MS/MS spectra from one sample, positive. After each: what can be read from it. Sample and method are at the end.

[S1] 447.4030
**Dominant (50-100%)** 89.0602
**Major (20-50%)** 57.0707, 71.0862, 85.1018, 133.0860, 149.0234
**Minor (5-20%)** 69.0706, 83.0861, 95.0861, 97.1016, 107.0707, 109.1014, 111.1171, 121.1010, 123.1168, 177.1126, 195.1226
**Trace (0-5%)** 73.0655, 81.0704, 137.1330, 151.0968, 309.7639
Tentatively 2-[2-[2-(2-octadecoxyethoxy)ethoxy]ethoxy]ethanol, CCCCCCCCCCCCCCCCCCOCCOCCOCCOCCO or a related isomer (C26H54O5, [M+H]+). Likely class: Organooxygen compounds. Confidence 0.51. tR 438 s.
Annotated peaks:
- 57.0707 C4H9+
- 69.0706 C5H9+
- 71.0862 C5H11+
- 73.0655 C4H9O+
- 81.0704 C6H9+
- 83.0861 C6H11+
- 85.1018 C6H13+
- 95.0861 C7H11+
- 97.1016 C7H13+
- 107.0707 C4H11O3+
- 109.1014 C8H13+
- 111.1171 C8H15+
- 121.1010 C9H13+
- 123.1168 C9H15+
- 151.0968 C6H15O4+
- 195.1226 C8H19O5+
Structure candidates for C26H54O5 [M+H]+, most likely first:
- 0.51 2-[2-[2-(2-octadecoxyethoxy)ethoxy]ethoxy]ethanol, CCCCCCCCCCCCCCCCCCOCCOCCOCCOCCO
- 0.49 not listed

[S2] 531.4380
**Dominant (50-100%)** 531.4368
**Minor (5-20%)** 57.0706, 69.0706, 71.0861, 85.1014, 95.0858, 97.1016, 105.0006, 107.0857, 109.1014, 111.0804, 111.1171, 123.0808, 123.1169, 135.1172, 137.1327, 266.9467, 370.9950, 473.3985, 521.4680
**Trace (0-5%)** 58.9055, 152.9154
Ranked ion formulas (unconfirmed): C34H59O4+ (80% of fragment height); C32H60NaO4+ (80% of fragment height). Fragments with one fitting formula: 137.1327 C10H17+, 135.1172 C10H15+, 123.1169 C9H15+, 123.0808 C8H11O+, 111.1171 C8H15+, 111.0804 C7H11O+, 109.1014 C8H13+, 107.0857 C8H11+, 97.1016 C7H13+, 95.0858 C7H11+, 85.1014 C6H13+, 71.0861 C5H11+, 69.0706 C5H9+, 57.0706 C4H9+. tR 443 s.

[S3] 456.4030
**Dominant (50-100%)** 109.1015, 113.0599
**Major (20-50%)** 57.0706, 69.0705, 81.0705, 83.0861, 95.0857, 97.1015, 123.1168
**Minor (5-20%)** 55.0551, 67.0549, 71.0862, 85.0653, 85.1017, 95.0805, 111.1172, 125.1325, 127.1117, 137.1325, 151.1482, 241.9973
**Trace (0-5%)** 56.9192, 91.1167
Ranked ion formulas (unconfirmed): C27H54NO4+ (94% of fragment height). If C27H54NO4+: peaks explained: 151.1482 C11H19+, 137.1325 C10H17+, 127.1117 C8H15O+, 125.1325 C9H17+, 123.1168 C9H15+, 113.0599 C6H9O2+, 111.1172 C8H15+, 109.1015 C8H13+, 97.1015 C7H13+, 95.0857 C7H11+, 85.1017 C6H13+, 85.0653 C5H9O+, 83.0861 C6H11+, 81.0705 C6H9+, 71.0862 C5H11+, 69.0705 C5H9+, 67.0549 C5H7+, 57.0706 C4H9+, 55.0551 C4H7+. tR 428 s.

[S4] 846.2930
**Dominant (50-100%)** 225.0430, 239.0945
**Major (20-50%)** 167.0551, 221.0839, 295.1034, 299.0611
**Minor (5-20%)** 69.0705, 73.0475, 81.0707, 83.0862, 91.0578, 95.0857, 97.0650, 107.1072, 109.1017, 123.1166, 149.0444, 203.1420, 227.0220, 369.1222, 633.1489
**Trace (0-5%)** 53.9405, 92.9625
Likely siloxane background ion. Confidence 0.95. tR 434 s.

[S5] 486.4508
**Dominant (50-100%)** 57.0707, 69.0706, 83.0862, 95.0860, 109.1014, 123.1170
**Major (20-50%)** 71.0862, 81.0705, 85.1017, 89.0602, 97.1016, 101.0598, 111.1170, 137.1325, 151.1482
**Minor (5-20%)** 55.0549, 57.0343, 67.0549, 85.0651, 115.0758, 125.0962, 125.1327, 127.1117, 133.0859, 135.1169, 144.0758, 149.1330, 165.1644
Ranked ion formulas (unconfirmed): C29H60NO4+ (94% of fragment height). If C29H60NO4+: main product ions: 165.1644 C12H21+, 151.1482 C11H19+, 149.1330 C11H17+, 137.1325 C10H17+, 135.1169 C10H15+, 127.1117 C8H15O+, 125.1327 C9H17+, 125.0962 C8H13O+, 123.1170 C9H15+, 115.0758 C6H11O2+, 111.1170 C8H15+, 109.1014 C8H13+, 101.0598 C5H9O2+, 97.1016 C7H13+, 95.0860 C7H11+, 85.1017 C6H13+, 85.0651 C5H9O+, 83.0862 C6H11+, 81.0705 C6H9+, 71.0862 C5H11+, 69.0706 C5H9+, 67.0549 C5H7+, 57.0707 C4H9+, 57.0343 C3H5O+, 55.0549 C4H7+. tR 431 s.

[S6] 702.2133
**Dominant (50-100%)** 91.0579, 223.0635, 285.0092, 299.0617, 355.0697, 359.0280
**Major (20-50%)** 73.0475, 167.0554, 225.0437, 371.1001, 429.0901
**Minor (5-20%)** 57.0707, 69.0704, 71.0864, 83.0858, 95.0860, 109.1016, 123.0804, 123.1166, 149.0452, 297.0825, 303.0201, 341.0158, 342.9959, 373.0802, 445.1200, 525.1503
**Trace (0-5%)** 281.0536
Likely siloxane background ion. Confidence 0.95. tR 448 s.

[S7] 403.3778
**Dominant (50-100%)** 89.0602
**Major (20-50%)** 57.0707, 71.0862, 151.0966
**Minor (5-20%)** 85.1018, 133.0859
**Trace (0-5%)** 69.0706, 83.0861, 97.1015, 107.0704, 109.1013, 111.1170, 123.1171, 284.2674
Likely 2-[2-(2-octadecoxyethoxy)ethoxy]ethanol, CCCCCCCCCCCCCCCCCCOCCOCCOCCO or a close isomer (C24H50O4, [M+H]+). Likely class: Organooxygen compounds. Confidence 0.71. tR 439 s.
Annotated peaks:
- 57.0707 C4H9+
- 69.0706 C5H9+
- 71.0862 C5H11+
- 85.1018 C6H13+
- 123.1171 C9H15+
- 151.0966 C6H15O4+
Structure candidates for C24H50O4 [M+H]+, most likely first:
- 0.71 2-[2-(2-octadecoxyethoxy)ethoxy]ethanol, CCCCCCCCCCCCCCCCCCOCCOCCOCCO
- 0.29 not listed

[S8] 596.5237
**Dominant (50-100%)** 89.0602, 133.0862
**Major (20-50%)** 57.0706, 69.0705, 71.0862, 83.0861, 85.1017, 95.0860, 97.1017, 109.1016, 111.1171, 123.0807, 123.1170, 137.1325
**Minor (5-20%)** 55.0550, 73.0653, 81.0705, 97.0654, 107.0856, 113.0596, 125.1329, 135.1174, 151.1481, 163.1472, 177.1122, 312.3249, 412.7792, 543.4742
Fragments with one fitting formula: 151.1481 C11H19+, 137.1325 C10H17+, 135.1174 C10H15+, 133.0862 C6H13O3+, 125.1329 C9H17+, 123.1170 C9H15+, 123.0807 C8H11O+, 113.0596 C6H9O2+, 111.1171 C8H15+, 109.1016 C8H13+, 107.0856 C8H11+, 97.1017 C7H13+, 97.0654 C6H9O+, 95.0860 C7H11+, 89.0602 C4H9O2+, 85.1017 C6H13+, 83.0861 C6H11+, 81.0705 C6H9+, 73.0653 C4H9O+, 71.0862 C5H11+, 69.0705 C5H9+, 57.0706 C4H9+, 55.0550 C4H7+. Possible markers: 133.0862 (polyethylene glycol unit), 89.0602 (polyethylene glycol unit). tR 445 s.

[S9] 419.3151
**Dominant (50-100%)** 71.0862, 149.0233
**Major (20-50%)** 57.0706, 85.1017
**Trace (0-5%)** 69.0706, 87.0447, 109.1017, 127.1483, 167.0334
Likely formula C26H42O4 ([M+H]+, ion C26H43O4+). Likely class: Benzene and substituted derivatives. Confidence 0.96. tR 443 s.
Annotated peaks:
- 57.0706 C4H9+
- 69.0706 C5H9+
- 71.0862 C5H11+
- 85.1017 C6H13+
- 87.0447 C4H7O2+
- 149.0233 C8H5O3+
Structure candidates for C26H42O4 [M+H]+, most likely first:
- 0.30 Diisononyl phthalate, CC(C)CCCCCCOC(=O)c1ccccc1C(=O)OCCCCCCC(C)C
- 0.05 Bis(3,5,5-trimethylhexyl) phthalate, CC(CCOC(=O)c1ccccc1C(=O)OCCC(C)CC(C)(C)C)CC(C)(C)C
- 0.03 bis(2,4-dimethylheptyl) benzene-1,2-dicarboxylate, CCCC(C)CC(C)COC(=O)c1ccccc1C(=O)OCC(C)CC(C)CCC
- 0.62 not listed

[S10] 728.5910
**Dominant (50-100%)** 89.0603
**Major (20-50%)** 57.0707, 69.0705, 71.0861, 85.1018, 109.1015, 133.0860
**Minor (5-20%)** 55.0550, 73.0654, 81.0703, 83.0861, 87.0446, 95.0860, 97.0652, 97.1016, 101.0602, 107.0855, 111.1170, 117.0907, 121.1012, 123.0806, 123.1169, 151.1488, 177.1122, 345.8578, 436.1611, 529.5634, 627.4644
Tentatively CCCCCCCCCCCCCCCCCCOCCOCCOCCOCCOCCOCCOCCOCCOCCOCCO or a related isomer (C38H78O11, [M+NH4]+). Likely class: Organooxygen compounds. Confidence 0.66. tR 438 s.
Annotated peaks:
- 55.0550 C4H7+
- 57.0707 C4H9+
- 69.0705 C5H9+
- 71.0861 C5H11+
- 73.0654 C4H9O+
- 81.0703 C6H9+
- 83.0861 C6H11+
- 85.1018 C6H13+
- 87.0446 C4H7O2+
- 95.0860 C7H11+
- 97.0652 C6H9O+
- 97.1016 C7H13+
- 101.0602 C5H9O2+
- 107.0855 C8H11+
- 109.1015 C8H13+
- 111.1170 C8H15+
- 117.0907 C6H13O2+
- 121.1012 C9H13+
- 123.0806 C8H11O+
- 123.1169 C9H15+
- 151.1488 C11H19+
Structure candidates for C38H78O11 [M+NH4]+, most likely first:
- 0.66 CCCCCCCCCCCCCCCCCCOCCOCCOCCOCCOCCOCCOCCOCCOCCOCCO
- 0.34 not listed

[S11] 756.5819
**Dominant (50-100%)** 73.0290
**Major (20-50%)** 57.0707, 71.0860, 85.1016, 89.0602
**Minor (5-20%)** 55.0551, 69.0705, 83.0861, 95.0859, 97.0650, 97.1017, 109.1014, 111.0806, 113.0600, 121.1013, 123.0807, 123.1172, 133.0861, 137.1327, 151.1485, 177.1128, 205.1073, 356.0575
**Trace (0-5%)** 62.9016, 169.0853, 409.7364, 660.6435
Fragments with one fitting formula: 151.1485 C11H19+, 137.1327 C10H17+, 133.0861 C6H13O3+, 123.1172 C9H15+, 123.0807 C8H11O+, 121.1013 C9H13+, 113.0600 C6H9O2+, 111.0806 C7H11O+, 109.1014 C8H13+, 97.1017 C7H13+, 97.0650 C6H9O+, 95.0859 C7H11+, 89.0602 C4H9O2+, 85.1016 C6H13+, 83.0861 C6H11+, 73.0290 C3H5O2+, 71.0860 C5H11+, 69.0705 C5H9+. Possible markers: 89.0602 (polyethylene glycol unit). tR 446 s.

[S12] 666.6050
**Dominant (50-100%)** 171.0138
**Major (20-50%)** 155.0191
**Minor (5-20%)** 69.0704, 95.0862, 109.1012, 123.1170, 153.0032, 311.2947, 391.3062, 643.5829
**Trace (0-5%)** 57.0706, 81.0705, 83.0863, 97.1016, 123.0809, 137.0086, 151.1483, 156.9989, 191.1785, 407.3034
Fragments with one fitting formula: 123.1170 C9H15+, 109.1012 C8H13+, 95.0862 C7H11+, 69.0704 C5H9+. tR 446 s.

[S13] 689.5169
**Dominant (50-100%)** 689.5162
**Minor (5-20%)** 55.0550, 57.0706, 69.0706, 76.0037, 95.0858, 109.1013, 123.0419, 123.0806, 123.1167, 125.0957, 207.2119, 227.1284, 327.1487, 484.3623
Tentatively CCCCCCCCCCCCCCCCCCOCCOCCOCCOCCOCCOCCOCCOCCOCCO or a related isomer (C36H74O10, [M+Na]+). Likely class: Organooxygen compounds. This ion alone may not settle the call. Confidence 0.50. tR 428 s.
Annotated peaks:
- 55.0550 C4H7+
- 57.0706 C4H9+
- 69.0706 C5H9+
- 95.0858 C7H11+
- 109.1013 C8H13+
- 123.0806 C8H11O+
- 123.1167 C9H15+
- 125.0957 C8H13O+
- 207.2119 C15H27+
- 227.1284 C12H19O4+
- 689.5162 precursor

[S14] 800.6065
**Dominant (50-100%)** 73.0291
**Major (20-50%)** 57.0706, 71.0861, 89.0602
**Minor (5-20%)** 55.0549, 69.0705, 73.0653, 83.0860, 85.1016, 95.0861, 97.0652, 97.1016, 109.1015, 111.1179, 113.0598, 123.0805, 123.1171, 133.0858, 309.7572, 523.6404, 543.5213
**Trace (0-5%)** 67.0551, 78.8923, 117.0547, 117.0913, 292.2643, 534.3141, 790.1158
Fragments with one fitting formula: 123.1171 C9H15+, 123.0805 C8H11O+, 113.0598 C6H9O2+, 109.1015 C8H13+, 97.1016 C7H13+, 97.0652 C6H9O+, 95.0861 C7H11+, 89.0602 C4H9O2+, 85.1016 C6H13+, 83.0860 C6H11+, 73.0653 C4H9O+, 73.0291 C3H5O2+, 71.0861 C5H11+, 69.0705 C5H9+, 57.0706 C4H9+, 55.0549 C4H7+. Possible markers: 89.0602 (polyethylene glycol unit). tR 444 s.

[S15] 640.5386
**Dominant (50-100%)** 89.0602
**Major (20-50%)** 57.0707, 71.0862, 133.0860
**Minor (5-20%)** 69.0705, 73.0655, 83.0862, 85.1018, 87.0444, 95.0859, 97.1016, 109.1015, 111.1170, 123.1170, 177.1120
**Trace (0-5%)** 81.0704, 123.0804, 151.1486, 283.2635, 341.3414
Tentatively CCCCCCCCCCCCCCCCCCOCCOCCOCCOCCOCCOCCOCCOCCO or a related isomer (C34H70O9, [M+NH4]+). Likely class: Organooxygen compounds. Confidence 0.61. tR 427 s.
Annotated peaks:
- 57.0707 C4H9+
- 69.0705 C5H9+
- 71.0862 C5H11+
- 73.0655 C4H9O+
- 81.0704 C6H9+
- 83.0862 C6H11+
- 85.1018 C6H13+
- 87.0444 C4H7O2+
- 95.0859 C7H11+
- 97.1016 C7H13+
- 109.1015 C8H13+
- 111.1170 C8H15+
- 123.1170 C9H15+
- 283.2635 C18H35O2+
Structure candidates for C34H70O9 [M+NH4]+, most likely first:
- 0.61 CCCCCCCCCCCCCCCCCCOCCOCCOCCOCCOCCOCCOCCOCCO
- 0.39 not listed

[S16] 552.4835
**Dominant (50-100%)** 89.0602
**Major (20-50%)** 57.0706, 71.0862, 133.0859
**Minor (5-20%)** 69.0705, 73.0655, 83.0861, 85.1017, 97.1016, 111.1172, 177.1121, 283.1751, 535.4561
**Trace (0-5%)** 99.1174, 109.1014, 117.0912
Tentatively CCCCCCCCCCCCCCCCCCOCCOCCOCCOCCOCCOCCO or a related isomer (C30H62O7, [M+NH4]+). Likely class: Organooxygen compounds. Confidence 0.67. tR 432 s.
Annotated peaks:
- 57.0706 C4H9+
- 69.0705 C5H9+
- 71.0862 C5H11+
- 73.0655 C4H9O+
- 83.0861 C6H11+
- 85.1017 C6H13+
- 97.1016 C7H13+
- 109.1014 C8H13+
- 111.1172 C8H15+
- 283.1751 C12H27O7+
- 535.4561 C30H63O7+ (NH3 lost)
Structure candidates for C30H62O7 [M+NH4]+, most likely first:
- 0.67 CCCCCCCCCCCCCCCCCCOCCOCCOCCOCCOCCOCCO
- 0.33 not listed

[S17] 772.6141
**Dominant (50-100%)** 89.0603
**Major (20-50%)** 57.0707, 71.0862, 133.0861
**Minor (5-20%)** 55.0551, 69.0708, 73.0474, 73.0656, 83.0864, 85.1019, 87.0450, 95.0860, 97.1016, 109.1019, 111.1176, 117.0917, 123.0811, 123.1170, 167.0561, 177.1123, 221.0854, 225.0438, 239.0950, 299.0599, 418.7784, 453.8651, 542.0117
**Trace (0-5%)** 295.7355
Tentatively CCCCCCCCCCCCCCCCCCOCCOCCOCCOCCOCCOCCOCCOCCOCCOCCOCCO or a related isomer (C40H82O12, [M+NH4]+). Likely class: Organooxygen compounds. Confidence 0.56. tR 437 s.
Annotated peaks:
- 55.0551 C4H7+
- 57.0707 C4H9+
- 69.0708 C5H9+
- 71.0862 C5H11+
- 73.0656 C4H9O+
- 83.0864 C6H11+
- 85.1019 C6H13+
- 87.0450 C4H7O2+
- 89.0603 C4H9O2+
- 95.0860 C7H11+
- 97.1016 C7H13+
- 109.1019 C8H13+
- 111.1176 C8H15+
- 117.0917 C6H13O2+
- 123.0811 C8H11O+
- 123.1170 C9H15+
- 133.0861 C6H13O3+
- 167.0561 C5H11O6+
- 177.1123 C8H17O4+
Structure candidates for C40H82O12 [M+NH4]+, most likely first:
- 0.56 CCCCCCCCCCCCCCCCCCOCCOCCOCCOCCOCCOCCOCCOCCOCCOCCOCCO
- 0.44 not listed

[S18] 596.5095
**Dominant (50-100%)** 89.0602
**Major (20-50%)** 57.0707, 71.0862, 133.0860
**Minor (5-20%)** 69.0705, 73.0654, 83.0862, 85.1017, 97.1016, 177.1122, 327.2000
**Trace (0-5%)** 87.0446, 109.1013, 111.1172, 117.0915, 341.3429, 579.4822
Tentatively CCCCCCCCCCCCCCCCCCOCCOCCOCCOCCOCCOCCOCCO or a related isomer (C32H66O8, [M+NH4]+). Likely class: Organooxygen compounds. Confidence 0.51. tR 431 s.
Annotated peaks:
- 57.0707 C4H9+
- 69.0705 C5H9+
- 71.0862 C5H11+
- 73.0654 C4H9O+
- 83.0862 C6H11+
- 85.1017 C6H13+
- 97.1016 C7H13+
- 109.1013 C8H13+
- 111.1172 C8H15+
- 579.4822 C32H67O8+ (NH3 lost)
Structure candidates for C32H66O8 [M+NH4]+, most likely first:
- 0.51 CCCCCCCCCCCCCCCCCCOCCOCCOCCOCCOCCOCCOCCO
- 0.49 not listed

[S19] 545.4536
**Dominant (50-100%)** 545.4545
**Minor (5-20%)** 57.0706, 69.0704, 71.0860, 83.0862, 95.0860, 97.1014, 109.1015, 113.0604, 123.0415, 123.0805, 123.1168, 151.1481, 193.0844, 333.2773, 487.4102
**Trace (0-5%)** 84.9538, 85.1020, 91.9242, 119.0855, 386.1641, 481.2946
Fragments with one fitting formula: 151.1481 C11H19+, 123.1168 C9H15+, 123.0805 C8H11O+, 119.0855 C9H11+, 113.0604 C6H9O2+, 109.1015 C8H13+, 97.1014 C7H13+, 95.0860 C7H11+, 85.1020 C6H13+, 83.0862 C6H11+, 71.0860 C5H11+, 69.0704 C5H9+, 57.0706 C4H9+. tR 444 s.

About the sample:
Acquired on: Q Exactive
Run type: blank
Method: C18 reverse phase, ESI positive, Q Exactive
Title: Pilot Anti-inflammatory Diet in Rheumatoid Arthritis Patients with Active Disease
